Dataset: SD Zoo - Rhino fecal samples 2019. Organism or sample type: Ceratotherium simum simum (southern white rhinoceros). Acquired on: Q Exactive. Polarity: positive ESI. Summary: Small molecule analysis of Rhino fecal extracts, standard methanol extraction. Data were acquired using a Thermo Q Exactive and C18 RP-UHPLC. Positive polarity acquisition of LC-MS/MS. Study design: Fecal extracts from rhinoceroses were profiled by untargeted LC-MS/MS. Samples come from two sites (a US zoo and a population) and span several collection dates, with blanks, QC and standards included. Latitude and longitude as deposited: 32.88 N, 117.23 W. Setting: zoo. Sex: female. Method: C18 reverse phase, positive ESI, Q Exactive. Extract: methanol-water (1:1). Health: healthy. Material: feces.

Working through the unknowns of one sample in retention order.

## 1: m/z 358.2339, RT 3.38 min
72.8897;2 | 87.0441;5 [C4H7O2+] | 89.9344;2 | 104.0706;3 [C4H10NO2+] | 146.0924;6 [C5H12N3O2+] | 168.1383;10 [C10H18NO+] | 172.1345;2 | 186.1483;17 [C10H20NO2+] | 209.8980;2 | 326.2072;2 [C16H28N3O4+ loss of CH4O] | 340.0645;12 | 340.2231;7 [C17H30N3O4+ loss of H2O] | 348.7338;2 | 358.2337;100 [precursor]
Annotation: Ion formula probably C17H32N3O5+. This scan alone may not settle the call.

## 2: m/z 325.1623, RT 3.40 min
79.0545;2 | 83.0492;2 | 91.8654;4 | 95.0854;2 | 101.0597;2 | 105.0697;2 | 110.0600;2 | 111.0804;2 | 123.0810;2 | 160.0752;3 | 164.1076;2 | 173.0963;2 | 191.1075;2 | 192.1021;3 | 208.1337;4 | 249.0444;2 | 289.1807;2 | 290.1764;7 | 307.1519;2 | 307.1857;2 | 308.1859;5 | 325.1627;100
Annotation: Ion formula probably C15H26NaO6+. This scan alone may not settle the call.

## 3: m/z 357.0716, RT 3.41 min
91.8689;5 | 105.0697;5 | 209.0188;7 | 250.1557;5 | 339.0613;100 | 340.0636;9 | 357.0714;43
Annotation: Precursor loses H2O to 339.0613. Ranked ion formulas (unconfirmed): C17H13N2O7+ (53% of fragment height). The first would be C17H12N2O7 as [M+H]+. If C17H13N2O7+: main product ions: 339.0613 C17H11N2O6+, 209.0188 C8H5N2O5+. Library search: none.

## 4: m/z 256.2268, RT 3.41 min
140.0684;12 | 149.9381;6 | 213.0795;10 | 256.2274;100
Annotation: Ion formula probably C15H30NO2+.

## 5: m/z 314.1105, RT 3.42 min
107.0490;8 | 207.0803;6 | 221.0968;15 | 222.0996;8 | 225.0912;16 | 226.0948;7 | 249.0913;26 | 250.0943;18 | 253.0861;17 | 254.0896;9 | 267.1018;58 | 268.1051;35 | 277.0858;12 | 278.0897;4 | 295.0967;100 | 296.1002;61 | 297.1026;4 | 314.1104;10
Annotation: Ion formula probably C18H17O5+. What was isolated is the M+1 isotope of that ion.

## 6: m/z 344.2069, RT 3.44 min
60.0447;6 [C2H6NO+] | 83.0493;5 [C5H7O+] | 100.0758;100 [C5H10NO+] | 101.0601;7 [C5H9O2+] | 109.1010;6 [C8H13+] | 111.0442;16 [C6H7O2+] | 118.0864;12 [C5H12NO2+] | 131.0851;4 [C10H11+] | 153.1274;8 [C10H17O+] | 158.1174;4 [C8H16NO2+] | 163.1115;19 [C11H15O+] | 181.1222;17 [C11H17O2+] | 191.1068;16 | 227.1280;17 [C12H19O4+] | 273.1673;36
Annotation: Likely formula C17H29NO6 ([M+H]+, ion C17H30NO6+).

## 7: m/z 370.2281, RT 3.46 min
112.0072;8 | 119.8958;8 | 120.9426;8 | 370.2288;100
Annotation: Ion formula probably C18H34NaO6+. What was isolated is the M+1 isotope of that ion.

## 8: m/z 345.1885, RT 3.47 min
59.8891;3 | 91.8641;3 | 98.1246;3 | 100.0758;28 | 111.0442;4 [C6H7O2+] | 118.0866;4 | 161.1599;4 | 162.1138;3 | 163.1118;5 [C11H15O+] | 191.1083;4 | 197.0797;3 | 273.1673;70 [C12H26NaO5+ loss of C3H4O2] | 274.1725;3 | 345.1898;100 [precursor]
Annotation: Likely formula C15H30O7 ([M+Na]+, ion C15H30NaO7+). This scan alone may not settle the call.
Structure candidates for C15H30O7 [M+Na]+, most likely first: CCCCOCCOCCOCCOCCOCCC(=O)O (0.36) | CC(O)COC(C)COC(C)COC(C)COCCC(=O)O (0.04) | not listed (0.60)

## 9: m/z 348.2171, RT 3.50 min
55.0547;6 [C4H7+] | 83.0492;4 [C5H7O+] | 101.0598;11 [C5H9O2+] | 118.0651;2 [C8H8N+] | 202.1591;2 [C14H20N+] | 230.1540;32 [C15H20NO+] | 231.1580;3 | 248.1649;10 [C15H22NO2+] | 295.0963;4 | 348.2173;100 [precursor]
Annotation: Ion formula probably C20H30NO4+.
Structure candidates for C20H30NO4 [M]+, most likely first: O=C(O)CCCCCCCC=Cc1cccc[n+]1CCCCC(=O)O (in silico) (0.13) | O=C(O)CCCCCCCC=Cc1ccc[n+](CCCCC(=O)O)c1 (in silico) (0.04) | not listed (0.83)

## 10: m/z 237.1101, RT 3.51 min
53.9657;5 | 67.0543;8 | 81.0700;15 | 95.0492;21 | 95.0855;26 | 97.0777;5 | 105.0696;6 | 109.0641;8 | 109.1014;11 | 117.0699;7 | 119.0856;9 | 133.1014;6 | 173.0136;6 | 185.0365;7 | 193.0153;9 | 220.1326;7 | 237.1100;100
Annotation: Low-mass fragments fit 109.1014 C8H13+, 105.0696 C8H9+, 95.0855 C7H11+, 95.0492 C6H7O+, 81.0700 C6H9+, 67.0543 C5H7+. No formula scored well. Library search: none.

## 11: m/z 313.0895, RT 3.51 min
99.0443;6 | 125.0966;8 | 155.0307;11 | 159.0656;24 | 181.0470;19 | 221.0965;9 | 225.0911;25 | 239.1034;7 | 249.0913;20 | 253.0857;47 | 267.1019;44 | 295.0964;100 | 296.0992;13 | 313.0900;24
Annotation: Likely formula C12H18O8 ([M+Na]+, ion C12H18NaO8+). Some main peaks are unassigned, so the spectrum may be mixed.

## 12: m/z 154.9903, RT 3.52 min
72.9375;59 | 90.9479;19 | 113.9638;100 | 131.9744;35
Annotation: Reads as inorganic or metal-containing ion.

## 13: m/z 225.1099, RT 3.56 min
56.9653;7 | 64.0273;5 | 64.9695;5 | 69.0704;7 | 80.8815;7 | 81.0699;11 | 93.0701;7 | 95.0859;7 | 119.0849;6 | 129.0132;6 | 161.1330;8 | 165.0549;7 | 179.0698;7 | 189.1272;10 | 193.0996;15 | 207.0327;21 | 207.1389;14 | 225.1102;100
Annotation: Ion formula probably C10H18NaO4+. This scan alone may not settle the call.

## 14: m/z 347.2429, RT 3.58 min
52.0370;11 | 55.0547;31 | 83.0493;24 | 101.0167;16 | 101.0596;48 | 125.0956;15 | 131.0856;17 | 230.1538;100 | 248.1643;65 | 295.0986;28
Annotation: Ion formula probably C18H35O6+. This scan alone may not settle the call.

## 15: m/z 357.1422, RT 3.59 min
102.0915;8 [C5H12NO+] | 199.7914;5 | 219.1372;5 [C14H19O2+] | 267.9472;6 | 281.1255;35 [C15H18N2NaO2+ loss of C2H4O3] | 325.1158;100 [C16H18N2NaO4+ loss of CH4O] | 326.1214;13 | 357.1419;32 [precursor]
Annotation: Likely formula C17H22N2O5 ([M+Na]+, ion C17H22N2NaO5+).

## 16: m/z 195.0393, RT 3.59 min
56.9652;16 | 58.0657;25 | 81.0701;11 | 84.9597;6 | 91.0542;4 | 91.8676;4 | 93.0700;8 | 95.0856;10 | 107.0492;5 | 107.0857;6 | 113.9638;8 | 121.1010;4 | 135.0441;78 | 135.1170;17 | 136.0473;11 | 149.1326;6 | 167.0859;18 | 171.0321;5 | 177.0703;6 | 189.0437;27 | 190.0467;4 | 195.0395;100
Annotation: No formula scored well. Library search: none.

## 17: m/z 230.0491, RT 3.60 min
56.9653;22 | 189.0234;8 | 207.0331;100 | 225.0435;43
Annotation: Reads as siloxane background ion.

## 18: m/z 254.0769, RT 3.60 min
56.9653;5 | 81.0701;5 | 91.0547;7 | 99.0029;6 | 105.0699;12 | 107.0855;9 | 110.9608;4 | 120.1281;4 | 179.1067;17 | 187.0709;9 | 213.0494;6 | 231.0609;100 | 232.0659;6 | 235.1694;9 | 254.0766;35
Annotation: Low-mass fragments fit 107.0855 C8H11+, 105.0699 C8H9+. No formula scored well. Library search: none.

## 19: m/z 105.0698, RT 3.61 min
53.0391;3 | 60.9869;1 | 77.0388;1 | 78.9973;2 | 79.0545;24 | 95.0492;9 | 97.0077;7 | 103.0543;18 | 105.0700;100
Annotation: Composition C8H9+; not identified further.

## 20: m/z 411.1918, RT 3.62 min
87.0087;5 [C3H3O3+] | 145.0286;22 [C9H5O2+] | 147.0441;42 [C9H7O2+ coumaroyl acylium] | 148.0477;6 | 177.0548;100 [C10H9O3+ feruloyl acylium] | 178.0572;6 | 179.0401;6 | 235.1434;17 [C13H19N2O2+ (*NCCCCNC(=O)C=Cc1ccc(O)cc1)] | 237.1200;6 | 253.1450;7 | 265.1550;21 [C14H21N2O3+] | 294.0716;5 | 411.1886;10 [precursor]
Annotation: Likely COc1cc(C=CC(=O)NCCCCNC(=O)C=Cc2ccc(O)cc2)ccc1O (C23H26N2O5, [M+H]+).
Structure candidates for C23H26N2O5 [M+H]+, most likely first: COc1cc(C=CC(=O)NCCCCNC(=O)C=Cc2ccc(O)cc2)ccc1O (0.71) | Coumaroyl feruloylputrescine, COc1cc(C=CC(=O)N(CCCCN)C(=O)C=Cc2ccc(O)cc2)ccc1O (0.04) | not listed (0.25)

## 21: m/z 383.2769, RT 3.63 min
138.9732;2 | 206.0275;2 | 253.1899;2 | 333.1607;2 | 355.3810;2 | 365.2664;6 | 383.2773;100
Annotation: Ion formula probably C20H40NaO5+. This scan alone may not settle the call.

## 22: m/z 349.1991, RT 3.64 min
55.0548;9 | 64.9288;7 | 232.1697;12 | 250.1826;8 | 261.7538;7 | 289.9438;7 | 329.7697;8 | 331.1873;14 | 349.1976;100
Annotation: Ion formula probably C18H30NaO5+. Another ion of the same compound would help confirm this.
